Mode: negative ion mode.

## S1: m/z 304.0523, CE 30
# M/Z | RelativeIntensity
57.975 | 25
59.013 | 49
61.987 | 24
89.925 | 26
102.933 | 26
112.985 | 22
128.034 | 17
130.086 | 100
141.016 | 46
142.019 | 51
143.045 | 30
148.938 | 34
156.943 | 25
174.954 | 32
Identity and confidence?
Formula: undetermined. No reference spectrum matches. Elutes at 502 s.

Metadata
Species: Mus musculus
Mass spectrometer: Thermo Q Exactive HF-X Orbitrap
Extract: acetonitrile/methanol/water 4/4/2
Method: HILIC negative mode
Material: Liver
Genotype: hepatic Pptc7 knockout
Treatment: fasting 18 h
Sample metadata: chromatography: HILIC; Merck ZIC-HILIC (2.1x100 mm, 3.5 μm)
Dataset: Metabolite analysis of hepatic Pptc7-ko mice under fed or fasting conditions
